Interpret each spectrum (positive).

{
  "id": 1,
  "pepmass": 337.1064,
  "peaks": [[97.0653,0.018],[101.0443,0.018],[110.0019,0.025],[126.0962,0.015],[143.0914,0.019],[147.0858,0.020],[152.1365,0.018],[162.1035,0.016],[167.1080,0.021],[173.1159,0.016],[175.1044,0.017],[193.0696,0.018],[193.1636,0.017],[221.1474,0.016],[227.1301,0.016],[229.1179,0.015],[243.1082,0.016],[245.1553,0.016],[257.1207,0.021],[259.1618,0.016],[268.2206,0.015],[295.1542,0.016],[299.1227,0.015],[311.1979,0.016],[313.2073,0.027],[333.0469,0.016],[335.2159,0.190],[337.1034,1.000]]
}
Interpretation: Best ion formula, uncertain: C18H18NaO5+. This ion alone may not settle the call. RT 4.8 min.

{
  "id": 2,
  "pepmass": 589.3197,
  "peaks": [[107.0867,0.099,"C8H11+"],[125.0961,0.139,"C8H13O+"],[139.0734,0.081,"C8H11O2+"],[213.1095,0.382,"C11H17O4+"],[227.1263,0.563,"C12H19O4+"],[228.1288,0.136],[246.1391,0.099],[319.1960,0.068],[337.0999,0.099],[365.1914,0.094,"C20H29O6+"],[383.2049,0.594,"C20H31O7+"],[384.2072,0.128],[397.2211,0.254,"C21H33O7+"],[398.2238,0.107],[401.2141,1.000,"C20H33O8+"],[402.2206,0.249],[415.2300,0.702,"C21H35O8+"],[416.2350,0.202],[417.2356,0.094],[535.2874,0.128,"C29H43O9+"],[536.2852,0.089],[553.3007,0.469,"C29H45O10+"],[554.3013,0.191],[555.3228,0.089],[571.3094,0.694,"C29H47O11+"],[572.3138,0.209],[573.3113,0.076],[587.2961,0.071]]
}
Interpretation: Best ion formula, uncertain: C29H49O12+. RT 5.0 min.

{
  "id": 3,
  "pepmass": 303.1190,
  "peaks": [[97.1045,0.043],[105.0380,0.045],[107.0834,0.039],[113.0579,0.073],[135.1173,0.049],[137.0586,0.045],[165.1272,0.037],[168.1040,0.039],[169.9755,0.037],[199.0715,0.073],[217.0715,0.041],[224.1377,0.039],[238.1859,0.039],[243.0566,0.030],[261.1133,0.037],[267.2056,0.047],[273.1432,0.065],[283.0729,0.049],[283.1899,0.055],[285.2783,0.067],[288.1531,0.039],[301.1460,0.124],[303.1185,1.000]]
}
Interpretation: Best ion formula, uncertain: C15H20NaO5+. This ion alone may not settle the call. RT 5.0 min.

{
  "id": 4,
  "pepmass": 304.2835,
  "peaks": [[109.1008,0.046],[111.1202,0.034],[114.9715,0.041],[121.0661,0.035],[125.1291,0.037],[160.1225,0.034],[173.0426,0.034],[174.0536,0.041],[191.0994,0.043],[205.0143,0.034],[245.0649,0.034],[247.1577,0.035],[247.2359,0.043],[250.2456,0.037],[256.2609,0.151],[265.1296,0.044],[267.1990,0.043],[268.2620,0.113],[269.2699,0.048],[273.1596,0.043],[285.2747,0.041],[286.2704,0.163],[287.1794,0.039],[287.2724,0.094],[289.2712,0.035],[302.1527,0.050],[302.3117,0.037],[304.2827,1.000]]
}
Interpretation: Best ion formula, uncertain: C17H38NO3+. A better scan would help confirm this. RT 4.9 min.

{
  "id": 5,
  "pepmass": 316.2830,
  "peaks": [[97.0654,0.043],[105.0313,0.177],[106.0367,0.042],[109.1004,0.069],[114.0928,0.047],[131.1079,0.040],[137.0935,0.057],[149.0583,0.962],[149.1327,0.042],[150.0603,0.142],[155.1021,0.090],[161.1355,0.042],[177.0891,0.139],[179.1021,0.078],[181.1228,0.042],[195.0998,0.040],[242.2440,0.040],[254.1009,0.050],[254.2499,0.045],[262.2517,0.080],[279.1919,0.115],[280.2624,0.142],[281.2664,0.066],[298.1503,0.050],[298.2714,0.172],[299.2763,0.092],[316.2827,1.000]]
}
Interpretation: Best ion formula, uncertain: C18H38NO3+. RT 4.9 min.

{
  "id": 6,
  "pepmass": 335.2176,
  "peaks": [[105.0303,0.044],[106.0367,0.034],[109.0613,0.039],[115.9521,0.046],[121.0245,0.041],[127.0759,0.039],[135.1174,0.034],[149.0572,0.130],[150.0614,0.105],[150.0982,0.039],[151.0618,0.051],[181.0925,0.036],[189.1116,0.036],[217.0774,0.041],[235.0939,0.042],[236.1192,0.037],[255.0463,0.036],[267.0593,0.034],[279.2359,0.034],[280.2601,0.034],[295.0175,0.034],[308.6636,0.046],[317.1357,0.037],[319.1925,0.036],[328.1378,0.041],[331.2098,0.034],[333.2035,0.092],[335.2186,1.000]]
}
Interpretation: Best ion formula, uncertain: C20H31O4+. A better scan would help confirm this. RT 4.8 min.

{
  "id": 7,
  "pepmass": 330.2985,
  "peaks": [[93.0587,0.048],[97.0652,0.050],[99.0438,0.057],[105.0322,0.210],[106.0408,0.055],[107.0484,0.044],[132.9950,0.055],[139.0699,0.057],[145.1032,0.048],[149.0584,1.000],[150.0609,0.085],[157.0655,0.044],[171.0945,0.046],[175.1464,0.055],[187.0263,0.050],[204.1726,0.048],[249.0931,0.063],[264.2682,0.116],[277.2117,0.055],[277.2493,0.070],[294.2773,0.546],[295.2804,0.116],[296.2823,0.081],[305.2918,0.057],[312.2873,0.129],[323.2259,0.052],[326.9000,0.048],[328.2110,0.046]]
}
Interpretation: Best ion formula, uncertain: C19H40NO3+. RT 5.0 min.

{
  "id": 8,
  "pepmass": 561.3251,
  "peaks": [[125.0945,0.149,"C8H13O+"],[213.1095,0.415,"C11H17O4+"],[227.1283,0.643,"C12H19O4+"],[228.1301,0.154],[231.1214,0.249,"C11H19O5+"],[245.1356,0.266,"C12H21O5+"],[261.1059,0.145],[321.2025,0.133,"C19H29O4+"],[355.2097,0.826,"C19H31O6+"],[357.2247,0.162,"C19H33O6+"],[369.2264,0.415,"C20H33O6+"],[370.2278,0.141],[373.2198,0.681,"C19H33O7+"],[374.2263,0.212],[383.1992,0.274],[387.2385,0.403,"C20H35O7+"],[388.2404,0.203],[397.2240,0.183,"C21H33O7+"],[401.2169,0.664,"C20H33O8+"],[402.2147,0.274],[415.2301,0.311,"C21H35O8+"],[525.3055,0.706,"C28H45O9+"],[526.3093,0.195],[527.2968,0.149],[543.3148,1.000,"C28H47O10+"],[544.3142,0.440],[545.3214,0.241],[559.3278,0.129]]
}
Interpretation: Best ion formula, uncertain: C28H49O11+. RT 4.9 min.

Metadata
Organism or sample type: Homo sapiens
Mass spectrometer: maXis
Material: skin swab
Project: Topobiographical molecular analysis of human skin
